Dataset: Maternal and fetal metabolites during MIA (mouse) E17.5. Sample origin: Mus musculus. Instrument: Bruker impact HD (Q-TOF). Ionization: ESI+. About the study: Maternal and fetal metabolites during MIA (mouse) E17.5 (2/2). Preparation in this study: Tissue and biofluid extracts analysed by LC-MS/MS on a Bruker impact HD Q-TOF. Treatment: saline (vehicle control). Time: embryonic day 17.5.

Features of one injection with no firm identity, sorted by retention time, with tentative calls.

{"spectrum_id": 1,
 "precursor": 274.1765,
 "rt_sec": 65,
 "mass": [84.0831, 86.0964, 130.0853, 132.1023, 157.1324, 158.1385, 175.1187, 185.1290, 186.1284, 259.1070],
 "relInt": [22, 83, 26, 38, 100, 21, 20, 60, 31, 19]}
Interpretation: Ion C12H24N3O4+, likely [M+H]+ of C12H23N3O4; structure open.

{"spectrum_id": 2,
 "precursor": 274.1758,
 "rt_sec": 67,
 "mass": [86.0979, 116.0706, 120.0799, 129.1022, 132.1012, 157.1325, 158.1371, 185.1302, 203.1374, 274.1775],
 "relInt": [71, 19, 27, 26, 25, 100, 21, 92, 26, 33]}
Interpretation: Ion C12H24N3O4+, likely [M+H]+ of C12H23N3O4; structure open.

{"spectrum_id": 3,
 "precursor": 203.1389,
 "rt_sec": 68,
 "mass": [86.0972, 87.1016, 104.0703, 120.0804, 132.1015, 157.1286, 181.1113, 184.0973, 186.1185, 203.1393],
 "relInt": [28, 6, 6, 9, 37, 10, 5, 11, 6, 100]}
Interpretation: Ion C9H19N2O3+, likely [M+H]+ of C9H18N2O3; structure open.

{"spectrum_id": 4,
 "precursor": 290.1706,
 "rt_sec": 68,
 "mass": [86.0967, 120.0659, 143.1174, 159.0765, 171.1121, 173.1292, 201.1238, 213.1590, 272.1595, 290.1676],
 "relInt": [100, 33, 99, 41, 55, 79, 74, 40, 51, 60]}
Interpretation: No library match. Formula: undetermined. Mass differences fit H2O to 272.1595. By mass alone: 159.0765 C6H11N2O3+, 120.0659 C4H10NO3+, 86.0967 C5H12N+.

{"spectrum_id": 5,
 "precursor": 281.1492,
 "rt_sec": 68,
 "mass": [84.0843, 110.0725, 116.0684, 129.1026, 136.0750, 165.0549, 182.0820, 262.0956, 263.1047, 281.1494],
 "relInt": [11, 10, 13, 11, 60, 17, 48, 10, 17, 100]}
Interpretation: Ion formula probably C14H21N2O4+. Class: Carboxylic acids and derivatives. (p = 0.59).
Possible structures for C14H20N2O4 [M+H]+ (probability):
  2-(5-aminopentanoylamino)-3-(4-hydroxyphenyl)propanoic acid, NCCCCC(=O)NC(Cc1ccc(O)cc1)C(=O)O 0.14
  2-(3-aminopentanoylamino)-3-(4-hydroxyphenyl)propanoic acid, CCC(N)CC(=O)NC(Cc1ccc(O)cc1)C(=O)O 0.07
  Val-Tyr, CC(C)C(N)C(=O)NC(Cc1ccc(O)cc1)C(=O)O 0.05
  CCNCCC(=O)NC(Cc1ccc(O)cc1)C(=O)O 0.05
  CCCC(N)C(=O)NC(Cc1ccc(O)cc1)C(=O)O 0.05
  something else 0.64
Peaks:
  281.1494 C14H21N2O4+ precursor
  182.0820 C9H12NO3+
  165.0549 C9H9O3+
  136.0750 C8H10NO+
  129.1026 C6H13N2O+

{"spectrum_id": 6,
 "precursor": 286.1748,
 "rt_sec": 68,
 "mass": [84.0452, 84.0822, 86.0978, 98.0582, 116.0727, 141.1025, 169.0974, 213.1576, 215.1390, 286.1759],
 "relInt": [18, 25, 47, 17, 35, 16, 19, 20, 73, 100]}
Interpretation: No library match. Formula: undetermined. By mass alone: 169.0974 C8H13N2O2+, 141.1025 C7H13N2O+.

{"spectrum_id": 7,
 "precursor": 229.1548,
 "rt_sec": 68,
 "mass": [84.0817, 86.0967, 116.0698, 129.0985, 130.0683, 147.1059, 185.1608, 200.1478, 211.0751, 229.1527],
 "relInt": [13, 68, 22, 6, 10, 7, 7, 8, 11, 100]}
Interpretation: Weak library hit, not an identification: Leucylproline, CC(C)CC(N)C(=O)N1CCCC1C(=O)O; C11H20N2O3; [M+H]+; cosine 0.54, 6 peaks. Formula: undetermined. By mass alone: 116.0698 C5H10NO2+, 86.0967 C5H12N+.

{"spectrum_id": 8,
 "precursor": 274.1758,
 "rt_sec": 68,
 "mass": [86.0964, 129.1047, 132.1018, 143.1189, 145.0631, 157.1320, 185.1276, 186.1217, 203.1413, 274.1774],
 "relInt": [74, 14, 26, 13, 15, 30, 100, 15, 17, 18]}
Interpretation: Ion formula probably C12H24N3O4+. This scan alone may not settle the call. (p = 0.81).
Possible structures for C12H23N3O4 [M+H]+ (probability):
  Ala-Ala-Ile, CCC(C)C(NC(=O)C(C)NC(=O)C(C)N)C(=O)O 0.06
  Ala-Ile-Ala, CCC(C)C(NC(=O)C(C)N)C(=O)NC(C)C(=O)O 0.04
  Ile-Ala-Ala, CCC(C)C(N)C(=O)NC(C)C(=O)NC(C)C(=O)O 0.04
  something else 0.86
Peaks:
  274.1774 C12H24N3O4+ precursor
  203.1413 C12H17N3+•
  185.1276 C9H17N2O2+
  145.0631 C8H7N3+•
  132.1018 C6H14NO2+
  86.0964 C5H12N+

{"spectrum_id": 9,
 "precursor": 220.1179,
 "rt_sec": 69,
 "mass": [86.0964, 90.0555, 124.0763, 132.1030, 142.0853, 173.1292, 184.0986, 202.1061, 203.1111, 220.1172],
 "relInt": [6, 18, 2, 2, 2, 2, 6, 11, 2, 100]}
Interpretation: [M+H]+ of C9H17NO5; best candidate, uncertain: pantothenic acid, CC(C)(CO)C(O)C(=O)NCCC(=O)O. This scan alone may not settle the call. (p = 0.54).
Possible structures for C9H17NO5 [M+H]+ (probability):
  pantothenic acid, CC(C)(CO)C(O)C(=O)NCCC(=O)O 0.54
  Hyacinthacine c4, CC1C(O)C(O)C2C(O)C(O)C(CO)N12 0.06
  3-[(2,4-dihydroxy-4-methylpentanoyl)amino]propanoic acid, CC(C)(O)CC(O)C(=O)NCCC(=O)O 0.03
  something else 0.37
Peaks:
  220.1172 C9H18NO5+ precursor
  142.0853 C7H12NO2+
  124.0763 C7H10NO+
  90.0555 C3H8NO2+
  86.0964 C5H12N+

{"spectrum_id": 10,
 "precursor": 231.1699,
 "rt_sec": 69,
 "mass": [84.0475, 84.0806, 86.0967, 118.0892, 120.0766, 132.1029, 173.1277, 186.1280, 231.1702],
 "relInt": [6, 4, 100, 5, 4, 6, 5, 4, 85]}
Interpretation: Ion C11H23N2O3+, likely [M+H]+ of C11H22N2O3; structure open. This scan alone may not settle the call. (p = 0.93).
Possible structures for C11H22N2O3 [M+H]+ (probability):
  CCCCNCC(=O)NC(C(=O)O)C(C)C 0.30
  Leucylvaline, CC(C)CC(N)C(=O)NC(C(=O)O)C(C)C 0.11
  H-Ile-Val-OH, CCC(C)C(N)C(=O)NC(C(=O)O)C(C)C 0.06
  Valylleucine, CC(C)CC(NC(=O)C(N)C(C)C)C(=O)O 0.04
  something else 0.49
Peaks:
  231.1702 C11H23N2O3+ precursor
  173.1277 C8H17N2O2+
  86.0967 C5H12N+
  84.0806 C5H10N+

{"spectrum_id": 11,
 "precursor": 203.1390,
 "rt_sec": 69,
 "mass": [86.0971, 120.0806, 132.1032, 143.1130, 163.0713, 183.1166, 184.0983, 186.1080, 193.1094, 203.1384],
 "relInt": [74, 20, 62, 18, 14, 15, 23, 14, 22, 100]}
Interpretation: Ion C9H19N2O3+, likely [M+H]+ of C9H18N2O3; structure open.

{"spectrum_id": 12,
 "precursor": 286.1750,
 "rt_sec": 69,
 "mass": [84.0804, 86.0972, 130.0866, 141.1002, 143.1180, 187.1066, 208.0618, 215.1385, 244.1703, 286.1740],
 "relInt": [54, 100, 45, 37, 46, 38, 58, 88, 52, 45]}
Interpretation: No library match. Formula: undetermined. By mass alone: 143.1180 C7H15N2O+, 130.0866 C6H12NO2+, 84.0804 C5H10N+.

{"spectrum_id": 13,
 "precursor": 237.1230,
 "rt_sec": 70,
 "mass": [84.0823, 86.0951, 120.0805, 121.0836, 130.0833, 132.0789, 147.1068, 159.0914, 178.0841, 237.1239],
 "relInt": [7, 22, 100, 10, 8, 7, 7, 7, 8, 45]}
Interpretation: Ion C12H17N2O3+, likely [M+H]+ of C12H16N2O3; structure open. Class: Carboxylic acids and derivatives. (p = 0.84).
Peaks:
  237.1239 C12H17N2O3+ precursor
  159.0914 C10H11N2+
  120.0805 C8H10N+

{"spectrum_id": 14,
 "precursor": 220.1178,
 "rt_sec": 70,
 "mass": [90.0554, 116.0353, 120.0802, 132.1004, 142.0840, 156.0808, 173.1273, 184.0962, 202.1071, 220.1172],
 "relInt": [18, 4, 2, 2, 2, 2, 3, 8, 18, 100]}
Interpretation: Likely pantothenic acid, CC(C)(CO)C(O)C(=O)NCCC(=O)O (C9H17NO5, [M+H]+). Class: Organooxygen compounds. (p = 0.89).
Possible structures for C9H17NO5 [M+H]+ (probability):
  pantothenic acid, CC(C)(CO)C(O)C(=O)NCCC(=O)O 0.89
  something else 0.11
Peaks:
  220.1172 C9H18NO5+ precursor
  202.1071 C9H16NO4+
  184.0962 C9H14NO3+
  120.0802 C8H10N+
  90.0554 C3H8NO2+

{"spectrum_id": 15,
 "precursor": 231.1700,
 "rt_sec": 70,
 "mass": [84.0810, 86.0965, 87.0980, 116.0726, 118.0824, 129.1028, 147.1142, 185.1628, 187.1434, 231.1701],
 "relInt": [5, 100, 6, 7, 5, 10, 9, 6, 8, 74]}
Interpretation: Ion C11H23N2O3+, likely [M+H]+ of C11H22N2O3; structure open. Class: Carboxylic acids and derivatives. This scan alone may not settle the call. (p = 0.93).
Possible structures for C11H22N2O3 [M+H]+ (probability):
  CCCCNCC(=O)NC(C(=O)O)C(C)C 0.30
  Leucylvaline, CC(C)CC(N)C(=O)NC(C(=O)O)C(C)C 0.11
  H-Ile-Val-OH, CCC(C)C(N)C(=O)NC(C(=O)O)C(C)C 0.06
  Valylleucine, CC(C)CC(NC(=O)C(N)C(C)C)C(=O)O 0.04
  something else 0.49
Peaks:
  231.1701 C11H23N2O3+ precursor
  187.1434 C9H19N2O2+
  129.1028 C6H13N2O+
  86.0965 C5H12N+
  84.0810 C5H10N+

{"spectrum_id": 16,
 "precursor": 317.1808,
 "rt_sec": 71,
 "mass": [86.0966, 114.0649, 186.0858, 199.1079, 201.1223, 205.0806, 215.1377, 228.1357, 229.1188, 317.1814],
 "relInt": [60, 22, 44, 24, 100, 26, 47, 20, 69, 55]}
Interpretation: Ion formula probably C13H25N4O5+. This spectrum alone may not be enough to confirm it. (p = 0.58).
Possible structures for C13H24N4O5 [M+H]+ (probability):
  Gln-Ala-Val, CC(NC(=O)C(N)CCC(N)=O)C(=O)NC(C(=O)O)C(C)C 0.30
  something else 0.70
Peaks:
  317.1814 C13H25N4O5+ precursor
  229.1188 C10H17N2O4+
  201.1223 C9H17N2O3+
  199.1079 C9H15N2O3+
  86.0966 C5H12N+

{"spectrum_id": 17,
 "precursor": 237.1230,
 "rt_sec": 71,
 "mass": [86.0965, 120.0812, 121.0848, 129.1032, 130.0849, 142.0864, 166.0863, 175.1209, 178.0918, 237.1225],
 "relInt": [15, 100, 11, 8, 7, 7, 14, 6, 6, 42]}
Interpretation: Ion C12H17N2O3+, likely [M+H]+ of C12H16N2O3; structure open. (p = 0.79).
Possible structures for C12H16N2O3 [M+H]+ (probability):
  Ala-phe, CC(N)C(=O)NC(Cc1ccccc1)C(=O)O 0.05
  beta-Ala-Phe, NCCC(=O)NC(Cc1ccccc1)C(=O)O 0.05
  something else 0.90
Peaks:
  237.1225 C12H17N2O3+ precursor
  166.0863 C9H12NO2+
  142.0864 C7H12NO2+
  120.0812 C8H10N+
  86.0965 C5H12N+

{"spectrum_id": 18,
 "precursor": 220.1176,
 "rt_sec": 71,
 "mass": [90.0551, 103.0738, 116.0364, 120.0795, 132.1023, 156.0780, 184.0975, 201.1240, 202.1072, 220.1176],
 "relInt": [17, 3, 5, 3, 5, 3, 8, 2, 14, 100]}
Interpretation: Likely pantothenic acid, CC(C)(CO)C(O)C(=O)NCCC(=O)O (C9H17NO5, [M+H]+). Class: Organooxygen compounds. This scan alone may not settle the call. (p = 0.86).
Possible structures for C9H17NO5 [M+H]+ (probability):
  pantothenic acid, CC(C)(CO)C(O)C(=O)NCCC(=O)O 0.86
  something else 0.14
Peaks:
  220.1176 C9H18NO5+ precursor
  202.1072 C9H16NO4+
  184.0975 C9H14NO3+
  132.1023 C6H14NO2+
  90.0551 C3H8NO2+

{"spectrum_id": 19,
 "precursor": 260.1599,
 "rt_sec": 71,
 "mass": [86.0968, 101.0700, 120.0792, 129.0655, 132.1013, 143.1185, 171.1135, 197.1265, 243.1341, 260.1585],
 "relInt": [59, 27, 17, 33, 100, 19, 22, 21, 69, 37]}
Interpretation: Ion C11H22N3O4+, likely [M+H]+ of C11H21N3O4; structure open. (p = 0.89).
Peaks:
  260.1585 C11H22N3O4+ precursor
  243.1341 C11H19N2O4+
  171.1135 C8H15N2O2+
  143.1185 C7H15N2O+
  132.1013 C6H14NO2+
  129.0655 C5H9N2O2+
  101.0700 C4H9N2O+
  86.0968 C5H12N+

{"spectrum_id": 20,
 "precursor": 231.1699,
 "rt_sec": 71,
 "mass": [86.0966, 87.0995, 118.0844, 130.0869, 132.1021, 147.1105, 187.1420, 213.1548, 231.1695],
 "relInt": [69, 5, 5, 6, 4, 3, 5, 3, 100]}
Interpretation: Ion C11H23N2O3+, likely [M+H]+ of C11H22N2O3; structure open. Class: Carboxylic acids and derivatives. This scan alone may not settle the call. (p = 0.93).
Possible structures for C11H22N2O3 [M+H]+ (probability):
  CCCCNCC(=O)NC(C(=O)O)C(C)C 0.30
  Leucylvaline, CC(C)CC(N)C(=O)NC(C(=O)O)C(C)C 0.11
  H-Ile-Val-OH, CCC(C)C(N)C(=O)NC(C(=O)O)C(C)C 0.06
  Valylleucine, CC(C)CC(NC(=O)C(N)C(C)C)C(=O)O 0.04
  something else 0.49
Peaks:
  231.1695 C11H23N2O3+ precursor
  132.1021 C6H14NO2+
  130.0869 C6H12NO2+
  86.0966 C5H12N+

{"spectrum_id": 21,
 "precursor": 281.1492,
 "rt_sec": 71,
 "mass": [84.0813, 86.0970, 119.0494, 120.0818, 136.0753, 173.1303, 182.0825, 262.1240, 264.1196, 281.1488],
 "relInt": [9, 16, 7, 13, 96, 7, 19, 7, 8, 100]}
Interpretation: Tentatively Tyrosyl-Valine, CC(C)C(NC(=O)C(N)Cc1ccc(O)cc1)C(=O)O or a related isomer (C14H20N2O4, [M+H]+). Class: Carboxylic acids and derivatives. (p = 0.58).
Possible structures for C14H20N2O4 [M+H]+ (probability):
  Tyrosyl-Valine, CC(C)C(NC(=O)C(N)Cc1ccc(O)cc1)C(=O)O 0.20
  Val-Tyr, CC(C)C(N)C(=O)NC(Cc1ccc(O)cc1)C(=O)O 0.03
  something else 0.77
Peaks:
  281.1488 C14H21N2O4+ precursor
  136.0753 C8H10NO+
  119.0494 C8H7O+
  86.0970 C5H12N+
  84.0813 C5H10N+

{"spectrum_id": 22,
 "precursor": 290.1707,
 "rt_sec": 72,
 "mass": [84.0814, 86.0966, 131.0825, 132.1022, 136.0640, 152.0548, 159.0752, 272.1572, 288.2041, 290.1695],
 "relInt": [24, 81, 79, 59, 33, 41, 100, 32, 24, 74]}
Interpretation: Ion formula C12H24N3O5+; adduct and structure open. This scan alone may not settle the call.

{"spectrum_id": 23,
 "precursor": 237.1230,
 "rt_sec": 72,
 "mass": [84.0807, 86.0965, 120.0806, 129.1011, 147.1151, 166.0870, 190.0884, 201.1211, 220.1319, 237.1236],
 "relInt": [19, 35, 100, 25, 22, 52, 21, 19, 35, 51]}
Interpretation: Tentatively Ala-phe, CC(N)C(=O)NC(Cc1ccccc1)C(=O)O or a related isomer (C12H16N2O3, [M+H]+). Class: Carboxylic acids and derivatives. (p = 0.58).
Possible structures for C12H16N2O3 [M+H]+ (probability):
  Ala-phe, CC(N)C(=O)NC(Cc1ccccc1)C(=O)O 0.22
  beta-Ala-Phe, NCCC(=O)NC(Cc1ccccc1)C(=O)O 0.03
  something else 0.75
Peaks:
  237.1236 C12H17N2O3+ precursor
  166.0870 C9H12NO2+
  120.0806 C8H10N+
  86.0965 C5H12N+
  84.0807 C5H10N+

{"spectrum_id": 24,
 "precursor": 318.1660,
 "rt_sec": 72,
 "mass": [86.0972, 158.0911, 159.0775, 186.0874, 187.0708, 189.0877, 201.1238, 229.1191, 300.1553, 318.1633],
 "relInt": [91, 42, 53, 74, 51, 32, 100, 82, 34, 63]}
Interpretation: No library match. Formula: undetermined. Mass differences fit H2O to 300.1553.

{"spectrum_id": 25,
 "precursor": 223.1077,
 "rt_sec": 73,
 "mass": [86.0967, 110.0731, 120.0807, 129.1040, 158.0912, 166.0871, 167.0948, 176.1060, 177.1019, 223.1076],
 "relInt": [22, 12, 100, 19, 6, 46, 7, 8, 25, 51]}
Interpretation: Ion formula probably C11H15N2O3+. This ion alone may not settle the call. (p = 0.88).
Peaks:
  223.1076 C11H15N2O3+ precursor
  177.1019 C10H13N2O+
  166.0871 C9H12NO2+
  120.0807 C8H10N+
  86.0967 C5H12N+

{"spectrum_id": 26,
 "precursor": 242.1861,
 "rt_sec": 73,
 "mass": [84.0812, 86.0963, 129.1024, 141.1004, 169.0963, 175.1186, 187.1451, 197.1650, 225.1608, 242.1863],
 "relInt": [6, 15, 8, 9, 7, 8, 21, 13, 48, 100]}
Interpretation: Ion formula probably C12H24N3O2+.

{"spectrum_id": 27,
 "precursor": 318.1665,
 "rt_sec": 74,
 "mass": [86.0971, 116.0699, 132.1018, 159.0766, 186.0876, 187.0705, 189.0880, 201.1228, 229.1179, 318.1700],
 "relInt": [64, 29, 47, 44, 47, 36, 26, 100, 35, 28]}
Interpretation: Ion C13H24N3O6+, likely [M+H]+ of C13H23N3O6; structure open. This scan alone may not settle the call. (p = 0.89).
Peaks:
  229.1179 C10H17N2O4+
  201.1228 C9H17N2O3+
  187.0705 C7H11N2O4+
  186.0876 C7H12N3O3+
  159.0766 C6H11N2O3+
  132.1018 C6H14NO2+
  116.0699 C5H10NO2+
  86.0971 C5H12N+

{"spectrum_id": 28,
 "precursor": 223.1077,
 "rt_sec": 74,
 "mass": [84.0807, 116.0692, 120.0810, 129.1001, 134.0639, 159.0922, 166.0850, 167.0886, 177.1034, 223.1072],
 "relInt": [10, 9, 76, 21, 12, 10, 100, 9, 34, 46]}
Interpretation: Ion formula probably C11H15N2O3+. This ion alone may not settle the call.

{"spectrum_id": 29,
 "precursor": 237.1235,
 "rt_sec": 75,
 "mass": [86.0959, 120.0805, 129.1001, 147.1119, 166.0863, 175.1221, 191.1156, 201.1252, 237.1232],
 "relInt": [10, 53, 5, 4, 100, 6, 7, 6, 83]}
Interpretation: Tentatively Ala-phe, CC(N)C(=O)NC(Cc1ccccc1)C(=O)O or a related isomer (C12H16N2O3, [M+H]+). This scan alone may not settle the call. (p = 0.54).
Possible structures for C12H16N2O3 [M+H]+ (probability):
  Ala-phe, CC(N)C(=O)NC(Cc1ccccc1)C(=O)O 0.19
  beta-Ala-Phe, NCCC(=O)NC(Cc1ccccc1)C(=O)O 0.03
  something else 0.78
Peaks:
  237.1232 C12H17N2O3+ precursor
  175.1221 C11H15N2+
  166.0863 C9H12NO2+
  120.0805 C8H10N+
  86.0959 C5H12N+

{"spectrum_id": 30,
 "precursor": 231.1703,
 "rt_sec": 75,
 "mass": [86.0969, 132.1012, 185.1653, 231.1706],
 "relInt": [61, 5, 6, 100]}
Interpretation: Ion C11H23N2O3+, likely [M+H]+ of C11H22N2O3; structure open. Class: Carboxylic acids and derivatives. (p = 1.00).
Possible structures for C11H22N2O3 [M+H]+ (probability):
  CCCCNCC(=O)NC(C(=O)O)C(C)C 0.30
  Leucylvaline, CC(C)CC(N)C(=O)NC(C(=O)O)C(C)C 0.12
  H-Ile-Val-OH, CCC(C)C(N)C(=O)NC(C(=O)O)C(C)C 0.07
  Valylleucine, CC(C)CC(NC(=O)C(N)C(C)C)C(=O)O 0.04
  something else 0.47
Peaks:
  185.1653 C10H21N2O+
  132.1012 C6H14NO2+
  86.0969 C5H12N+

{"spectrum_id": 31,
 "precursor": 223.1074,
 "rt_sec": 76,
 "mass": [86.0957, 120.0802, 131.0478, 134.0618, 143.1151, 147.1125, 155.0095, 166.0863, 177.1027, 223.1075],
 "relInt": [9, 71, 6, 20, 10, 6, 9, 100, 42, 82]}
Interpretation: Ion formula probably C11H15N2O3+. This ion alone may not settle the call. (p = 0.87).
Peaks:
  223.1075 C11H15N2O3+ precursor
  177.1027 C10H13N2O+
  166.0863 C9H12NO2+
  120.0802 C8H10N+
  86.0957 C5H12N+

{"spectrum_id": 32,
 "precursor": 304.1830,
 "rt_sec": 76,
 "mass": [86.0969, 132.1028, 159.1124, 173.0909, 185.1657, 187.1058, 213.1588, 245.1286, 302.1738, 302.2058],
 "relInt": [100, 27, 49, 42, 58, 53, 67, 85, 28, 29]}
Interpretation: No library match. Formula: undetermined. By mass alone: 86.0969 C5H12N+.

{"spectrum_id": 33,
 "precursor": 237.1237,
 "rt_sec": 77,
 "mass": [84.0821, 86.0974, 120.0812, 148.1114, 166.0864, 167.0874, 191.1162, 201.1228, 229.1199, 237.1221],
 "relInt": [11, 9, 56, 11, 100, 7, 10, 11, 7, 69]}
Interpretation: Ion C12H17N2O3+, likely [M+H]+ of C12H16N2O3; structure open. Class: Carboxylic acids and derivatives. This scan alone may not settle the call. (p = 0.93).
Possible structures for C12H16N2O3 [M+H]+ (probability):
  Ala-phe, CC(N)C(=O)NC(Cc1ccccc1)C(=O)O 0.28
  something else 0.72
Peaks:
  237.1221 C12H17N2O3+ precursor
  166.0864 C9H12NO2+
  148.1114 C10H14N+
  120.0812 C8H10N+

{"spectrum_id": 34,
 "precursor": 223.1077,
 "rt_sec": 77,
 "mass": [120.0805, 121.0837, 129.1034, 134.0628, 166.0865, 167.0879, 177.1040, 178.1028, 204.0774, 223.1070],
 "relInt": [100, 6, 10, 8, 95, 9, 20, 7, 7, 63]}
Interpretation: Ion formula probably C11H15N2O3+. This ion alone may not settle the call. (p = 0.84).
Peaks:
  223.1070 C11H15N2O3+ precursor
  166.0865 C9H12NO2+
  120.0805 C8H10N+
